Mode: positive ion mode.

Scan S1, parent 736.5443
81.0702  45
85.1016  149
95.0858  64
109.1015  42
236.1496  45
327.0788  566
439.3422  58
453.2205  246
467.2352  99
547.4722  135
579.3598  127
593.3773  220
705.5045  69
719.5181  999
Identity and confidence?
Precursor loses NH3 to 719.5181. Small ions: 95.0858 C7H11+, 85.1016 C6H13+. Tentative formulas, best first: C46H75NO4P+ 0.16. Elutes at 782 s.

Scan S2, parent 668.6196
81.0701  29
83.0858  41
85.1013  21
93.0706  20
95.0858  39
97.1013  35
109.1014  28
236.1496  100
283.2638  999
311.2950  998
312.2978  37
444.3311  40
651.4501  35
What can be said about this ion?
Assigned ions: 311.2950 C20H39O2+, 283.2638 C18H35O2+, 236.1496 C10H22NO5+. C41H82NO5+; most likely C41H82NO5 as [M]+. No structure assigned. Elutes at 722 s.
Possible structures for C41H82NO5 [M]+ (probability): CCCCCCCCCCCCCCCCCC(=O)OCC[N+](C)(CCO)CCOC(=O)CCCCCCCCCCCCCCC (in silico), p=0.20; other, p=0.80

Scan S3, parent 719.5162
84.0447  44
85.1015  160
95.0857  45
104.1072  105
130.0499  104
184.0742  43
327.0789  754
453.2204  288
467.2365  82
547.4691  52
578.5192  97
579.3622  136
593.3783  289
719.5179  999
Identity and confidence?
Fragments: 593.3783 C37H54O4P+, 579.3622 C36H52O4P+, 467.2365 C28H36O4P+, 453.2204 C27H34O4P+, 327.0789 C18H16O4P+, 85.1015 C6H13+. Tentative composition C46H72O4P+. Elutes at 775 s.

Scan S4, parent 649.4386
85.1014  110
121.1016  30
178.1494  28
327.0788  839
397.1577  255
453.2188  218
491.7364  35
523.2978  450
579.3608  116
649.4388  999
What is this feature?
Small ions: 85.1014 C6H13+. Tentative formulas, best first: C41H62O4P+ 0.21. Elutes at 749 s.

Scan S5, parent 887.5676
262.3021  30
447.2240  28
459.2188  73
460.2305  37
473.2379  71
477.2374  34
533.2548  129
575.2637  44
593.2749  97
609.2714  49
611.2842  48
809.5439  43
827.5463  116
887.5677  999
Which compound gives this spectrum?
Precursor loses C2H4O2 to 827.5463. Fragment formulas: 609.2714 C35H37N4O6+, 533.2548 C33H33N4O3+, 447.2240 C22H31N4O6+. Tentative composition C55H75N4O6+. Elutes at 725 s.

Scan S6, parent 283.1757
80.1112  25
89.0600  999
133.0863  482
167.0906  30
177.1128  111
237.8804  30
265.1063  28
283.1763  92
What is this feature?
[M+H]+ of C12H26O7; probably Hexaethylene glycol, OCCOCCOCCOCCOCCOCCO or a near isomer. Class: Organooxygen compounds. Elutes at 879 s.
Possible structures for C12H26O7 [M+H]+ (probability): Hexaethylene glycol, OCCOCCOCCOCCOCCOCCO, p=0.41; other, p=0.59

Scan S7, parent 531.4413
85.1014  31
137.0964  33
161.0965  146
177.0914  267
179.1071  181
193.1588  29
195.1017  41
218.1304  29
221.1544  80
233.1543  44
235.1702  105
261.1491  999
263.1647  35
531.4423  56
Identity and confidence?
Assigned ions: 261.1491 C16H21O3+, 179.1071 C11H15O2+, 177.0914 C11H13O2+, 161.0965 C11H13O+. Tentative composition C34H59O4+. Elutes at 744 s.

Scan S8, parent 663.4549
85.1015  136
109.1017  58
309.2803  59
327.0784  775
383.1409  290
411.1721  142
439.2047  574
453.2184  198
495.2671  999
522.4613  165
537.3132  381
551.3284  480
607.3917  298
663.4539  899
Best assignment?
Precursor loses C4H8 to 607.3917. Main product ions: 551.3284 C34H48O4P+, 495.2671 C30H40O4P+, 439.2047 C26H32O4P+, 327.0784 C18H16O4P+. [M+H]+ of C42H63O4P; probably Tris(2,4-di-tert-butylphenyl)phosphate, CC(C)(C)c1ccc(OP(=O)(Oc2ccc(C(C)(C)C)cc2C(C)(C)C)Oc2ccc(C(C)(C)C)cc2C(C)(C)C)c(C(C)(C)C)c1 or a near isomer. Class: Organic phosphoric acids and derivatives. Elutes at 770 s.
Possible structures for C42H63O4P [M+H]+ (probability): Tris(2,4-di-tert-butylphenyl)phosphate, CC(C)(C)c1ccc(OP(=O)(Oc2ccc(C(C)(C)C)cc2C(C)(C)C)Oc2ccc(C(C)(C)C)cc2C(C)(C)C)c(C(C)(C)C)c1, p=0.29; tris(3,5-ditert-butylphenyl) phosphate, CC(C)(C)c1cc(OP(=O)(Oc2cc(C(C)(C)C)cc(C(C)(C)C)c2)Oc2cc(C(C)(C)C)cc(C(C)(C)C)c2)cc(C(C)(C)C)c1, p=0.05; tris[2-(2,4,4-trimethylpentan-2-yl)phenyl] phosphate, CC(C)(C)CC(C)(C)c1ccccc1OP(=O)(Oc1ccccc1C(C)(C)CC(C)(C)C)Oc1ccccc1C(C)(C)CC(C)(C)C, p=0.05; other, p=0.61

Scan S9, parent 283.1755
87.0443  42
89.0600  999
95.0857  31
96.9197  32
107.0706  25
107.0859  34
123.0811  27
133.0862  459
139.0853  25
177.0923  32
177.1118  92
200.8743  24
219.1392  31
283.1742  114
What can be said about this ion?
Fragment formulas: 177.1118 C8H17O4+, 89.0600 C4H9O2+, 87.0443 C4H7O2+. [M+H]+ of C12H26O7; probably Hexaethylene glycol, OCCOCCOCCOCCOCCOCCO or a near isomer. Class: Organooxygen compounds. Elutes at 836 s.
Possible structures for C12H26O7 [M+H]+ (probability): Hexaethylene glycol, OCCOCCOCCOCCOCCOCCO, p=0.41; other, p=0.59

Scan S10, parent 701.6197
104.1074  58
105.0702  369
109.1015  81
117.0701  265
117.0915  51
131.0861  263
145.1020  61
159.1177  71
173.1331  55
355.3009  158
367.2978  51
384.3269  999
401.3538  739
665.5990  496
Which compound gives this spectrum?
Precursor loses 2 H2O to 665.5990. Peaks explained: 665.5990 C44H77N2O2+, 401.3538 C26H45N2O+, 384.3269 C26H42NO+, 105.0702 C8H9+. Tentatively CCCCCCC(O)CCCCCCCCCCC(=O)NCc1cccc(CNC(=O)CCCCCCCCCCC(O)CCCCCC)c1 or a related isomer (C44H80N2O4, [M+H]+). Class: Fatty Acyls. Elutes at 734 s.
Possible structures for C44H80N2O4 [M+H]+ (probability): CCCCCCC(O)CCCCCCCCCCC(=O)NCc1cccc(CNC(=O)CCCCCCCCCCC(O)CCCCCC)c1, p=0.52; other, p=0.48

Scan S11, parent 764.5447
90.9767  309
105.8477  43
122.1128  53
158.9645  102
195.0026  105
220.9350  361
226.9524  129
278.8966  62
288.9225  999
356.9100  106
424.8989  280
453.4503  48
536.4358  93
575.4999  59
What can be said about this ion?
The ion is C40H79NO10P+. A better scan would help confirm this. Much of the strong signal is not assigned to this ion. Elutes at 786 s.

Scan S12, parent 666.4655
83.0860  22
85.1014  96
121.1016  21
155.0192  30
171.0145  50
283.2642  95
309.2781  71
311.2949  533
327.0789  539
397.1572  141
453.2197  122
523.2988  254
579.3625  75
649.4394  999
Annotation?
Precursor loses NH3 to 649.4394. Small ions: 85.1014 C6H13+. Elutes at 760 s.

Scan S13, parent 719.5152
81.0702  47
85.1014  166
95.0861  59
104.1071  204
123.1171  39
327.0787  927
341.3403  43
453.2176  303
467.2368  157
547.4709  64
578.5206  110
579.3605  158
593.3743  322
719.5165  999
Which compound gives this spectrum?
Main product ions: 579.3605 C36H52O4P+, 327.0787 C18H16O4P+, 85.1014 C6H13+. C46H72O4P+; most likely C46H71O4P as [M+H]+. No structure assigned. Elutes at 728 s.

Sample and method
Source given for the study: environmental samples
Mass spectrometer: Q Exactive
Preparation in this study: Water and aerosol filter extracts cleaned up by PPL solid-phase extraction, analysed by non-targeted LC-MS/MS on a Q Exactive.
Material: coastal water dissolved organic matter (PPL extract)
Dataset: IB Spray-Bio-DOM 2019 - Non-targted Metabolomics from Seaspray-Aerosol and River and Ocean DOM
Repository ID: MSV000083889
